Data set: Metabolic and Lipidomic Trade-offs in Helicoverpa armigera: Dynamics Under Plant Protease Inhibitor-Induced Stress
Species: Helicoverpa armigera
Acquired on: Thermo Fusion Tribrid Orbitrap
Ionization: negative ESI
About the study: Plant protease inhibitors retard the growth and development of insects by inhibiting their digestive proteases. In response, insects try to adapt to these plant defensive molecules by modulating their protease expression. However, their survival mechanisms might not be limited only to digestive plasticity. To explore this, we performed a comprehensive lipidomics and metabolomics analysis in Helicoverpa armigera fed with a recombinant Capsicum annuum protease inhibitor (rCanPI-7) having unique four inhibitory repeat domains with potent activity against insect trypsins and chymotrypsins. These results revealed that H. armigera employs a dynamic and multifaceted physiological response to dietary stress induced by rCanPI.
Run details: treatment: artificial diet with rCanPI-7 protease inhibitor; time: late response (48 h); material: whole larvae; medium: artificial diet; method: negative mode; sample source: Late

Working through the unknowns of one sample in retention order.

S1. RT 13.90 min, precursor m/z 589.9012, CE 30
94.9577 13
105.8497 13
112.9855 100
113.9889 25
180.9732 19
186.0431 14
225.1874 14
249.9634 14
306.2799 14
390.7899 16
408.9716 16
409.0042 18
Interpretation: Likely inorganic or metal-containing ion.

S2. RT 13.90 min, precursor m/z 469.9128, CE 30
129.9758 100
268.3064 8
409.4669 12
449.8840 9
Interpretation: Likely inorganic or metal-containing ion.

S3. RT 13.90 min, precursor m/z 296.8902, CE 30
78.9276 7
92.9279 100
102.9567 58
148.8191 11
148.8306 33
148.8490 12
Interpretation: Likely inorganic or metal-containing ion. The spectrum may be mixed.

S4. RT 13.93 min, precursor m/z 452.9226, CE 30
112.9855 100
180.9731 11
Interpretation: Reads as salt cluster ion (C7H7O14Na6-).

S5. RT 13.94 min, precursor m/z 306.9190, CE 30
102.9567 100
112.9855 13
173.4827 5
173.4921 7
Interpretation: Reads as salt cluster ion (C4H4O8ClNa4-). This scan alone may not settle the call.

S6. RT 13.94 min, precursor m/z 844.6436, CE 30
279.2330 100 C18H31O2-
522.3947 9 C27H57NO6P-
784.6255 9 C45H87NO7P- (loss of C2H4O2)
Interpretation: Probably PC O-38:2, C46H90NO7P, as [M+HCOO]-.

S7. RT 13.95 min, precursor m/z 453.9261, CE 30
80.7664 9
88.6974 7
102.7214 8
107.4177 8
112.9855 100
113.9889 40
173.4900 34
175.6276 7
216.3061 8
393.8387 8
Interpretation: Likely inorganic or metal-containing ion. This scan alone may not settle the call.

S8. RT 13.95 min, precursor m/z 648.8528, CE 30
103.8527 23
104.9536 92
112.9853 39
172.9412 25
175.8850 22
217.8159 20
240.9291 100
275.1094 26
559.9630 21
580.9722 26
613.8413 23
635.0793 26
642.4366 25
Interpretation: Likely inorganic or metal-containing ion.

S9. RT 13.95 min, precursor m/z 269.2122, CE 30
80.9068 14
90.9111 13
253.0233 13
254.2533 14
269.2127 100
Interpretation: Best ion formula, uncertain: C16H29O3-. This scan alone may not settle the call.

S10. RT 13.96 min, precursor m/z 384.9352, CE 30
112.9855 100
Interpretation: Reads as salt cluster ion (C6O6F9Na2-).

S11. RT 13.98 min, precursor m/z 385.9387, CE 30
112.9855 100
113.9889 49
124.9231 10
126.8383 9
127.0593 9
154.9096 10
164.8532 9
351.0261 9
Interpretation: Likely inorganic or metal-containing ion.

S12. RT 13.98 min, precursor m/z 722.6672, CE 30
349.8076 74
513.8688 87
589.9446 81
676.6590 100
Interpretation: Best ion formula, uncertain: C45H88NO5-. Much of the strong signal is not assigned to this ion.

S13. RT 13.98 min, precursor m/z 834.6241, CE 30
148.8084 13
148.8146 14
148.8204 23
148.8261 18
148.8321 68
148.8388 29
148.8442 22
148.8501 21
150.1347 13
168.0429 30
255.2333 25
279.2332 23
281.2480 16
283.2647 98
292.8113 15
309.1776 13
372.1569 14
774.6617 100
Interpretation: Ion formula C45H89NO10P-; adduct and structure open. Much of the strong signal is not assigned to this ion.

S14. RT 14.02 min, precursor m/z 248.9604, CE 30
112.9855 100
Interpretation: Likely inorganic or metal-containing ion.

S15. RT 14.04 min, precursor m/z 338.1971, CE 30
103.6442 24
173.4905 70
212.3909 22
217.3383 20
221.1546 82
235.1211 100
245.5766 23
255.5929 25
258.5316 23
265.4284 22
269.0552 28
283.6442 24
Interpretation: Best ion formula, uncertain: C18H28NO5-. This scan alone may not settle the call. Much of the strong signal is not assigned to this ion.

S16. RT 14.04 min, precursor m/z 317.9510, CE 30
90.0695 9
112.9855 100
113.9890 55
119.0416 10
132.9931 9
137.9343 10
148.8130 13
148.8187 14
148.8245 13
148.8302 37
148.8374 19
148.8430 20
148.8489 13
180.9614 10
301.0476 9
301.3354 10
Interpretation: Likely inorganic or metal-containing ion.

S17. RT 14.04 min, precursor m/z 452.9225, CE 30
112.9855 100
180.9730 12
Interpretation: Reads as salt cluster ion (C7H7O14Na6-).

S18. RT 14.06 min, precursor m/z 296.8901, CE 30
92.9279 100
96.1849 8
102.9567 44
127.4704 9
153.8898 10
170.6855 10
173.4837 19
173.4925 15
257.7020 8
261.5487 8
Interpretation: Reads as salt cluster ion (C3H3O6Cl2Na4-). The spectrum may be mixed.

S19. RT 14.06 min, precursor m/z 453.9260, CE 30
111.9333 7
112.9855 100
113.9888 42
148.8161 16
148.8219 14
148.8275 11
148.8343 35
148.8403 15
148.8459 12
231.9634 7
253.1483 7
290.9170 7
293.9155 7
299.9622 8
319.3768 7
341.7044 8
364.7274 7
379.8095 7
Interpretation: Likely inorganic or metal-containing ion.

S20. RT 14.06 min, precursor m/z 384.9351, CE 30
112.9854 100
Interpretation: Reads as salt cluster ion (C6O6F9Na2-).

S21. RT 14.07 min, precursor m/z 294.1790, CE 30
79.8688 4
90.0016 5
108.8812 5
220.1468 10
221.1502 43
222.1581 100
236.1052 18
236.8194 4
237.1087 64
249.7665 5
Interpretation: Ion formula C17H25O4-; adduct and structure open. What was isolated is the M+1 isotope of that ion.

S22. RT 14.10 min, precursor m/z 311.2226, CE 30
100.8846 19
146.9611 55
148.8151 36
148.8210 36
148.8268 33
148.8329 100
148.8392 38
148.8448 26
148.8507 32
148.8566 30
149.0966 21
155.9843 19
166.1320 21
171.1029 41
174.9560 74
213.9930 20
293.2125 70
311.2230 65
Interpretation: Best ion formula, uncertain: C18H31O4-. Much of the strong signal is not assigned to this ion.

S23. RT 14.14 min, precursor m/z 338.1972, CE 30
101.0968 22 C6H13O-
101.1005 21
180.8582 26
221.1546 90 C14H21O2-
235.1212 100 C13H17NO3-•
277.9580 25
Interpretation: Best ion formula, uncertain: C18H28NO5-.

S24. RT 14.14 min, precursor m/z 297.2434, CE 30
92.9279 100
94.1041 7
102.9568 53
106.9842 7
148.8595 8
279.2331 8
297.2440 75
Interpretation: Likely inorganic or metal-containing ion. The spectrum may be mixed.

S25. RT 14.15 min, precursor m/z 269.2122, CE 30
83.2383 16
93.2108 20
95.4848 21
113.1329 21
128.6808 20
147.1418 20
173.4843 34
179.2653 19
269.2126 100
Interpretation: Best ion formula, uncertain: C16H29O3-. This scan alone may not settle the call. Much of the strong signal is not assigned to this ion.
